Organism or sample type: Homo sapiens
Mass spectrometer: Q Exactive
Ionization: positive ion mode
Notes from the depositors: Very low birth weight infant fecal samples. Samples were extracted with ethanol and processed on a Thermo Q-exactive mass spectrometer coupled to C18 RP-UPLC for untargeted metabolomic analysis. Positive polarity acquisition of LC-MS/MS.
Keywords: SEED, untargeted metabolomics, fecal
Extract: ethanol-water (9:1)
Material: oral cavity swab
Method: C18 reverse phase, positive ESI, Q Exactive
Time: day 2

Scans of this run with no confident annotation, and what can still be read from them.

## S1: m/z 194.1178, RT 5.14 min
194.1178 100 C11H16NO2+ (precursor)
138.0664 1
136.0476 4
135.1170 1
135.0443 53 C8H7O2+
133.0861 1
107.0491 2
89.0598 4
59.0497 2
58.0657 17 C3H8N+
Call: Tentatively (4-carboxyphenyl)methyl-trimethylazanium, C[N+](C)(C)Cc1ccc(C(=O)O)cc1 or a related isomer (C11H16NO2, [M]+). (p = 0.52).
Chance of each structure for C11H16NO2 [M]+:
(4-carboxyphenyl)methyl-trimethylazanium, C[N+](C)(C)Cc1ccc(C(=O)O)cc1 (39%)
(3-carboxyphenyl)methyl-trimethylazanium, C[N+](C)(C)Cc1cccc(C(=O)O)c1 (6%)
something else (55%)

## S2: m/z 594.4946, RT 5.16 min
447.3478 2
145.1225 13 C8H17O2+
143.8473 1
133.0859 2
89.0598 5
85.1016 1
74.0684 2
73.0651 100 C4H9O+
57.0705 2
55.0548 12 C4H7+
Call: Tentative composition C32H68NO8+. (p = 0.52).
Chance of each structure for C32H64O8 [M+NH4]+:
1,6,11,16,21,26,31,36-octaoxacyclotetracontane, C1CCOCCCCOCCCCOCCCCOCCCCOCCCCOCCCCOCCCCOC1 (32%)
something else (68%)

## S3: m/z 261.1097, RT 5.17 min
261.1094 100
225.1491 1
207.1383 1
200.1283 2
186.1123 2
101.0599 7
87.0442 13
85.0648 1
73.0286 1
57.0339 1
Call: Fragments with one fitting formula: 87.0442 C4H7O2+, 73.0286 C3H5O2+, 57.0339 C3H5O+. No confident formula. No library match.

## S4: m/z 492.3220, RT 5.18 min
475.2975 11 C28H44O4P+
420.2383 11
419.2351 35 C24H36O4P+
364.1759 20
363.1726 100 C20H28O4P+
308.1121 12
307.1090 65 C16H20O4P+
252.0503 5
251.0468 55 C12H12O4P+
57.0704 13 C4H9+
Call: [M+NH4]+ of C28H43O4P; best candidate, uncertain: bis(2,4-ditert-butylphenyl) hydrogen phosphate, CC(C)(C)c1ccc(OP(=O)(O)Oc2ccc(C(C)(C)C)cc2C(C)(C)C)c(C(C)(C)C)c1. (p = 0.64).
Chance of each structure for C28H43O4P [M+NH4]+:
bis(2,4-ditert-butylphenyl) hydrogen phosphate, CC(C)(C)c1ccc(OP(=O)(O)Oc2ccc(C(C)(C)C)cc2C(C)(C)C)c(C(C)(C)C)c1 (64%)
bis(2,6-ditert-butylphenyl) hydrogen phosphate, CC(C)(C)c1cccc(C(C)(C)C)c1OP(=O)(O)Oc1c(C(C)(C)C)cccc1C(C)(C)C (4%)
bis(3,5-ditert-butylphenyl) hydrogen phosphate, CC(C)(C)c1cc(OP(=O)(O)Oc2cc(C(C)(C)C)cc(C(C)(C)C)c2)cc(C(C)(C)C)c1 (3%)
something else (29%)

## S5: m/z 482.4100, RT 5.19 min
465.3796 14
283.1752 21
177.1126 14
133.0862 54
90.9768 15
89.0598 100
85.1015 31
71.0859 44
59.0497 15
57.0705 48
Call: Fragments with one fitting formula: 89.0598 C4H9O2+, 85.1015 C6H13+, 71.0859 C5H11+, 59.0497 C3H7O+, 57.0705 C4H9+. Often a marker: 89.0598 (polyethylene glycol unit); isomers are possible. No confident formula. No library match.

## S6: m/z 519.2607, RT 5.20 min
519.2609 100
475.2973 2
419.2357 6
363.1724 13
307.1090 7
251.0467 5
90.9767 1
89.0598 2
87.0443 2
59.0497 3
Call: Fragments with one fitting formula: 89.0598 C4H9O2+, 87.0443 C4H7O2+, 59.0497 C3H7O+. Often a marker: 89.0598 (polyethylene glycol unit); isomers are possible. No confident formula. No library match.

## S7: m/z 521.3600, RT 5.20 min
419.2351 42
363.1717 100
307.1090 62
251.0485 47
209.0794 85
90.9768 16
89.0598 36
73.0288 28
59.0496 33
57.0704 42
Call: Tentative composition C32H50NaO4+. This ion alone may not settle the call.

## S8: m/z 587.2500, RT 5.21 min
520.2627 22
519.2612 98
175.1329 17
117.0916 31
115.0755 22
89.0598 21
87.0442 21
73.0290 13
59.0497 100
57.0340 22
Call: Fragments with one fitting formula: 117.0916 C6H13O2+, 89.0598 C4H9O2+, 87.0442 C4H7O2+, 73.0290 C3H5O2+, 59.0497 C3H7O+, 57.0340 C3H5O+. Often a marker: 89.0598 (polyethylene glycol unit); isomers are possible. Ranked ion formulas (unconfirmed): C31H39O11+ 0.34. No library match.
